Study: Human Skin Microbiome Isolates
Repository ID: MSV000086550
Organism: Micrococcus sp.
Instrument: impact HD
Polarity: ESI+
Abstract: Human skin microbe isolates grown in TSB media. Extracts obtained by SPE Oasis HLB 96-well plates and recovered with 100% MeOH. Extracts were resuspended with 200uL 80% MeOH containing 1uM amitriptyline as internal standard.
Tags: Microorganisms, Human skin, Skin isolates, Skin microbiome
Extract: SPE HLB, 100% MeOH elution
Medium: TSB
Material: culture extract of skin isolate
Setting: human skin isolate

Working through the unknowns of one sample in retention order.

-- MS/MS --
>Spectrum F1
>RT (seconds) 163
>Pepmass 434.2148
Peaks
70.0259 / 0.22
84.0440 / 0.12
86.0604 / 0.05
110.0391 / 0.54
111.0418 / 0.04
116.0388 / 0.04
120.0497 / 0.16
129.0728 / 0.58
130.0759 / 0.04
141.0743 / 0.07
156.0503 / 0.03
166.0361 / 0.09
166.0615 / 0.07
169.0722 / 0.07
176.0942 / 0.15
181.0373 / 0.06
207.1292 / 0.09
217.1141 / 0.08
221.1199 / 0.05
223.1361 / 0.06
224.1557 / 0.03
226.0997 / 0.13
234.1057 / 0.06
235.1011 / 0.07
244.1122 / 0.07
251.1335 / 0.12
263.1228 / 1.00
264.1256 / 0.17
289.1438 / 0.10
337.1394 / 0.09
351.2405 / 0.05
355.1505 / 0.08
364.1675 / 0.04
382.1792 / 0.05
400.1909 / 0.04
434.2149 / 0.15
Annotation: Small ions: 169.0722 C6H9N4O2+, 84.0440 C4H6NO+. No formula scored well. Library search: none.

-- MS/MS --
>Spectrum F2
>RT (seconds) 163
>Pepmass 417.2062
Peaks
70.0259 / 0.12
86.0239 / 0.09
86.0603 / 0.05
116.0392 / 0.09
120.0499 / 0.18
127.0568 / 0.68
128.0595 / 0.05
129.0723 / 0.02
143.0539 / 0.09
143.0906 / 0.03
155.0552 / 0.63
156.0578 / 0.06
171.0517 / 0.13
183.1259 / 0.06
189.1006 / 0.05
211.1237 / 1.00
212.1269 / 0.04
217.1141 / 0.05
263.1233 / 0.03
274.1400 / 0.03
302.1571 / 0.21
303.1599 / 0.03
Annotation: Small ions: 86.0603 C4H8NO+, 86.0239 C3H4NO2+. No formula scored well. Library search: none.

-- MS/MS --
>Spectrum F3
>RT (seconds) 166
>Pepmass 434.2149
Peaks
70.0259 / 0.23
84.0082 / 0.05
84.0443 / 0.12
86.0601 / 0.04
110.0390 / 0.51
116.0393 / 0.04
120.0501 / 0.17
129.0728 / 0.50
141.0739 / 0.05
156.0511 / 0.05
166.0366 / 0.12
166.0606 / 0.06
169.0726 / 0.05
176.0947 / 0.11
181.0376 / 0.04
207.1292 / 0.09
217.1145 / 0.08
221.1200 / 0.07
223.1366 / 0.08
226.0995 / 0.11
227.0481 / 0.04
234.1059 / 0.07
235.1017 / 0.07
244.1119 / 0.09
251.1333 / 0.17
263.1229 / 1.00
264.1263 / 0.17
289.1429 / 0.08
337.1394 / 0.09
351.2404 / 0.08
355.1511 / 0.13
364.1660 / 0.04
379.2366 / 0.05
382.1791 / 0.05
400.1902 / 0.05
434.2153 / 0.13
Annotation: Small ions: 166.0606 C7H8N3O2+, 84.0443 C4H6NO+. No formula scored well. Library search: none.

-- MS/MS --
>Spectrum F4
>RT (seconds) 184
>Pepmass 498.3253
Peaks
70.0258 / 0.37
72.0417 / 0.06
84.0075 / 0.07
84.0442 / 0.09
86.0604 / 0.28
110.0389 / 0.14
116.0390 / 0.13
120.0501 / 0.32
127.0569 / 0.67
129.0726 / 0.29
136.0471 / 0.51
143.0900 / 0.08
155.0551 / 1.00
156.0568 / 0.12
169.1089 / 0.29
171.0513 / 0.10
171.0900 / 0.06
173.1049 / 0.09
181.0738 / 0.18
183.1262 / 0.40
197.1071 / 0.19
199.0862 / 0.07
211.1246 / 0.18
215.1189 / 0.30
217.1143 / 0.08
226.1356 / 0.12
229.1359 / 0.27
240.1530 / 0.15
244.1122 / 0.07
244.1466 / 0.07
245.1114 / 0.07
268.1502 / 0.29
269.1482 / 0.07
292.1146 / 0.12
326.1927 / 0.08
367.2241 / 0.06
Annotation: Small ions: 86.0604 C4H8NO+, 84.0442 C4H6NO+, 84.0075 C3H2NO2+. No formula scored well. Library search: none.

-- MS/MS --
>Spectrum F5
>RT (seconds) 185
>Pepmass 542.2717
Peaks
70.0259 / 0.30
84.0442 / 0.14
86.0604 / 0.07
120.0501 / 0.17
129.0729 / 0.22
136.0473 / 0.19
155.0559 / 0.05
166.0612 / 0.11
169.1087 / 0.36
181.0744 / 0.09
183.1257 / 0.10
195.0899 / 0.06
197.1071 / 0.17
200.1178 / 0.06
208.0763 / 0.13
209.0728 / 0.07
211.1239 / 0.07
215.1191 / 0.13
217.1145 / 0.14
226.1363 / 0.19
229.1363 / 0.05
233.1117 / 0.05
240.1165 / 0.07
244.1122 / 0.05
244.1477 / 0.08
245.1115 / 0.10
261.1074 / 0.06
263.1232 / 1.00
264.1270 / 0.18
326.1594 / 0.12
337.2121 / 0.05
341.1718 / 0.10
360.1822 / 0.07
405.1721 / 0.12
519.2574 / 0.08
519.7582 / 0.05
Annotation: Small ions: 169.1087 C7H13N4O+, 86.0604 C4H8NO+, 84.0442 C4H6NO+. No formula scored well. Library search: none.

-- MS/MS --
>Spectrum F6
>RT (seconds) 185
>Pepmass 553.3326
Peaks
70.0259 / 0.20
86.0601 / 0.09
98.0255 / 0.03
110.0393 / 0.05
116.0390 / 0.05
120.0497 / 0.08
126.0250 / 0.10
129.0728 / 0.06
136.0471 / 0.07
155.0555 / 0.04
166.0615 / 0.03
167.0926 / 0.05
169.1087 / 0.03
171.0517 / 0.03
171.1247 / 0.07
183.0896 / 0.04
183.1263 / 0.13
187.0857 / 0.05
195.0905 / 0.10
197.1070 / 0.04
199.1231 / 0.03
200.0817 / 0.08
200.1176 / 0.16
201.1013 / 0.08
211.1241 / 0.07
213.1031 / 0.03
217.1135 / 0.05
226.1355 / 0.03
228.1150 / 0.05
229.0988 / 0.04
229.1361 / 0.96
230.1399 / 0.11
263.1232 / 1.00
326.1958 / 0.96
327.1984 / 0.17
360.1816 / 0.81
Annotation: Small ions: 167.0926 C7H11N4O+, 86.0601 C4H8NO+. No formula scored well. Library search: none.

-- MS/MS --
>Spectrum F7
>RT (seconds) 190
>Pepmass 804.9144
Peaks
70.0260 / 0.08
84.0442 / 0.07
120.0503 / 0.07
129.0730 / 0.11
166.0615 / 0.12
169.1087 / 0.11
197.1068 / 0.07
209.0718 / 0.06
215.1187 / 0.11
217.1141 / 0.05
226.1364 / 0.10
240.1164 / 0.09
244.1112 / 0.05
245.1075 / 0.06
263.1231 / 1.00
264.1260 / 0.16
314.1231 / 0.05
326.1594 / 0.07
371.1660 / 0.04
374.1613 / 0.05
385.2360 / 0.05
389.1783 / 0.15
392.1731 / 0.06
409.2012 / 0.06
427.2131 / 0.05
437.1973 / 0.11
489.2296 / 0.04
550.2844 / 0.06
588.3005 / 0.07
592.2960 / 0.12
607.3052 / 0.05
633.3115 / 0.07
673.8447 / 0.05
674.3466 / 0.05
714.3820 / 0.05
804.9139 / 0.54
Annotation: Small ions: 169.1087 C7H13N4O+, 84.0442 C4H6NO+. No formula scored well. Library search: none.

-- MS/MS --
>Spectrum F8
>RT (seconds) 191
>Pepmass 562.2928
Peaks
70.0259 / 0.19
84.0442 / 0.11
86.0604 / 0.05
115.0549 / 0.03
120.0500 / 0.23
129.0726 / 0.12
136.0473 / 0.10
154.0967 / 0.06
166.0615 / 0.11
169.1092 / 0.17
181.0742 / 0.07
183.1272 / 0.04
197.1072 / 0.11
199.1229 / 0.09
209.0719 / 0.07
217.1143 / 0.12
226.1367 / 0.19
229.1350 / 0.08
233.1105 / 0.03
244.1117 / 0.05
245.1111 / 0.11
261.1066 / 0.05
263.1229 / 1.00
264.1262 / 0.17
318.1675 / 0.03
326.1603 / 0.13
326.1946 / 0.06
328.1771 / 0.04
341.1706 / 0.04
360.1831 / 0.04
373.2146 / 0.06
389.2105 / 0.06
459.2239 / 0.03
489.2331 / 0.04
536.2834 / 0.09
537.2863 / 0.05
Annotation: Small ions: 86.0604 C4H8NO+, 84.0442 C4H6NO+. No formula scored well. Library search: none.

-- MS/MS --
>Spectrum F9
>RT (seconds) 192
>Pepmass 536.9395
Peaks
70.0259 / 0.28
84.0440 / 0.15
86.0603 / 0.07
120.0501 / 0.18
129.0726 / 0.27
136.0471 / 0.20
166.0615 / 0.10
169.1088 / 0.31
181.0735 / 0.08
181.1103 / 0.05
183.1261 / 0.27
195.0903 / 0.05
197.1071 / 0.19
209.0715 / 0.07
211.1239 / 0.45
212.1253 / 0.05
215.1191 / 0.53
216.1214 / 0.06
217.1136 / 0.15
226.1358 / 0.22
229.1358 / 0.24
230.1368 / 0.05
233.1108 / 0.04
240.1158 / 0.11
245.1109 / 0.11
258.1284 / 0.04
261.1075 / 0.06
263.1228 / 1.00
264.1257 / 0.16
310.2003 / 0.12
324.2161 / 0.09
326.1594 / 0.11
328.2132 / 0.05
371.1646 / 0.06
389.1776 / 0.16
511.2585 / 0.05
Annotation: Small ions: 169.1088 C7H13N4O+, 86.0603 C4H8NO+, 84.0440 C4H6NO+. Often a marker: 84.0440 (glutamate or glutamine fragment); isomers are possible. No formula scored well. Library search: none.

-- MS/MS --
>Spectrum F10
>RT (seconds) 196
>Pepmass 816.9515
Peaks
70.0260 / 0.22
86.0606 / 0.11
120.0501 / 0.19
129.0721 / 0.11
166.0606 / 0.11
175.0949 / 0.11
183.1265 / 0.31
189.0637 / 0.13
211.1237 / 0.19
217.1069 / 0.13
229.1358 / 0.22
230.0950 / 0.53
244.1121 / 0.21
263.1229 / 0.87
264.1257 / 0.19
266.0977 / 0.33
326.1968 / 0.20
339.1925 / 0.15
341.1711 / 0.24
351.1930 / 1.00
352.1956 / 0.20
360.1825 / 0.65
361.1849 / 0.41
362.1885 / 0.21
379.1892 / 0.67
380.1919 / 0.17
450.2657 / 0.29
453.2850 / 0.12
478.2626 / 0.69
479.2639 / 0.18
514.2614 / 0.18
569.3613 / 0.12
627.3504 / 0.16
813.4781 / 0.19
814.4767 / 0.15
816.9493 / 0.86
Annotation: Small ions: 166.0606 C7H8N3O2+, 86.0606 C4H8NO+. No formula scored well. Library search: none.

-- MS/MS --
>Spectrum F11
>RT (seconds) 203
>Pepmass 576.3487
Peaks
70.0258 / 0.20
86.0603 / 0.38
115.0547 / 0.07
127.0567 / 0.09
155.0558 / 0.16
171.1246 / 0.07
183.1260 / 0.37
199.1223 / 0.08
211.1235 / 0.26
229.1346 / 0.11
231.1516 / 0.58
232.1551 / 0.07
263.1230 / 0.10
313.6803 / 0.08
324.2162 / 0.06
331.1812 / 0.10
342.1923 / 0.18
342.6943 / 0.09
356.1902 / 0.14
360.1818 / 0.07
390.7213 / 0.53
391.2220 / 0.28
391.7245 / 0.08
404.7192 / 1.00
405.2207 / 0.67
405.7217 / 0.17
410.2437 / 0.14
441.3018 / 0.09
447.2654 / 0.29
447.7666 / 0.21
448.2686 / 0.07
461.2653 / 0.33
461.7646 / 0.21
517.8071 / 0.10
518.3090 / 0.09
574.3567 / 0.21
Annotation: Small ions: 115.0547 C9H7+, 86.0603 C4H8NO+. No formula scored well. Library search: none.

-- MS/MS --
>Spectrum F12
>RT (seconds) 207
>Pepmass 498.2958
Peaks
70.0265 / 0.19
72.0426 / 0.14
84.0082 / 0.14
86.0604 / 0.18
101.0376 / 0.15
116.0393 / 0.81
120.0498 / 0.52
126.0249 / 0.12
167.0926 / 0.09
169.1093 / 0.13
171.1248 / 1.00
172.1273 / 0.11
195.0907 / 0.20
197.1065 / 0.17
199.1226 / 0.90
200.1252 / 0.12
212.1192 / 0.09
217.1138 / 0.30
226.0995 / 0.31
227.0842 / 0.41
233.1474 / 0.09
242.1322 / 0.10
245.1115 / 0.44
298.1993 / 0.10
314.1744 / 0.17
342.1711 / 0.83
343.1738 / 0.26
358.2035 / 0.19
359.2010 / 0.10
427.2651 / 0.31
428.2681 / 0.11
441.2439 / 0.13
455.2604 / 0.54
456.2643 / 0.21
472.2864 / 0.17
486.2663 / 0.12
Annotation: Small ions: 167.0926 C7H11N4O+, 86.0604 C4H8NO+, 84.0082 C3H2NO2+. No formula scored well. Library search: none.

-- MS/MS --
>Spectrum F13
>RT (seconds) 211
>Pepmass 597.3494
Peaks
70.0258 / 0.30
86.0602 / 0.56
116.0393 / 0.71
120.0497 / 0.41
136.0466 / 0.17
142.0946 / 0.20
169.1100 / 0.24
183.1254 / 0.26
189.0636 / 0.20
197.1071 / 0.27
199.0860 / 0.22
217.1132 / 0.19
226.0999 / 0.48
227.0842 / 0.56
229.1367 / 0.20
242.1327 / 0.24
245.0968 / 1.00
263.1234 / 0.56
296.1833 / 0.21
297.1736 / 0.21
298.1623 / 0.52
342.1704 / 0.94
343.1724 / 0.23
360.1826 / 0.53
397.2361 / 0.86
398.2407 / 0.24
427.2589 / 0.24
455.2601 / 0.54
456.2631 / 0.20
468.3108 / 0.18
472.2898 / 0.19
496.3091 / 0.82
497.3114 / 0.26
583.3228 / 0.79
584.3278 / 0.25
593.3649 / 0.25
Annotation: Small ions: 86.0602 C4H8NO+. No formula scored well. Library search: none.

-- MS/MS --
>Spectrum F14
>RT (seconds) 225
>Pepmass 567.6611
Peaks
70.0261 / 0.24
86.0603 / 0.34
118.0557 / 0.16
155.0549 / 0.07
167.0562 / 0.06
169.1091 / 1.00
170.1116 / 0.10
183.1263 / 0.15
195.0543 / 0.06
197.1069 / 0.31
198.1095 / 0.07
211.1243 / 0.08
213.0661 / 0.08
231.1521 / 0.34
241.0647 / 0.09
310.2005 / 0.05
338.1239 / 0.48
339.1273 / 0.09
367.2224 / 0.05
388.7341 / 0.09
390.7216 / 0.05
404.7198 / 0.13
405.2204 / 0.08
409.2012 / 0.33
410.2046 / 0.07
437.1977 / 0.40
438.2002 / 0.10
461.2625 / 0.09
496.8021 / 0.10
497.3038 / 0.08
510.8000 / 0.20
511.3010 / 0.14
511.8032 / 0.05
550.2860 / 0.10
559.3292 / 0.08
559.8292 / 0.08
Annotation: Small ions: 167.0562 C6H7N4O2+, 86.0603 C4H8NO+. No formula scored well. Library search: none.

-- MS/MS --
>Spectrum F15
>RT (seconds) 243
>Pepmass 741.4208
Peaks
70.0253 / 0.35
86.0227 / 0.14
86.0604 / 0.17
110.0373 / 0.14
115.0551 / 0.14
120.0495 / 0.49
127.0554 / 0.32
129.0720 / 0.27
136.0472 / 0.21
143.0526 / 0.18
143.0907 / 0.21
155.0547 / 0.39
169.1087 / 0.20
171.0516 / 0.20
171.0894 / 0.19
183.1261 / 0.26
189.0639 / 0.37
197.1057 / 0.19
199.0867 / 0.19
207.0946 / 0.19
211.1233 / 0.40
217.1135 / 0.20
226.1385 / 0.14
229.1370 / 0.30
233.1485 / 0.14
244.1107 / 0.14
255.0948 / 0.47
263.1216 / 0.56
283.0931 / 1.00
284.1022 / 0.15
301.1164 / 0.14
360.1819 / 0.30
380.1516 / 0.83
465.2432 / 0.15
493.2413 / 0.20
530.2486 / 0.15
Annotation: Small ions: 169.1087 C7H13N4O+, 86.0604 C4H8NO+. No formula scored well. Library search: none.

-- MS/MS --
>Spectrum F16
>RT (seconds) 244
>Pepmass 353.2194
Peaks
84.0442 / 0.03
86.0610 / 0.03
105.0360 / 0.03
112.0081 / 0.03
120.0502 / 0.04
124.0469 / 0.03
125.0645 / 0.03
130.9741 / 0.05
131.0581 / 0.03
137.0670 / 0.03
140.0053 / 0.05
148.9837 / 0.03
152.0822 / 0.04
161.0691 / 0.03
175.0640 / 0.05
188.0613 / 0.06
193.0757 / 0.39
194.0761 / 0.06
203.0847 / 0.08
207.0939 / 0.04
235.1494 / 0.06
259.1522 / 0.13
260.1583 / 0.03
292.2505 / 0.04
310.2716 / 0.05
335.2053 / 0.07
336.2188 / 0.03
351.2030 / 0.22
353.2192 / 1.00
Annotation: Small ions: 152.0822 C7H10N3O+, 84.0442 C4H6NO+. No formula scored well. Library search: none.
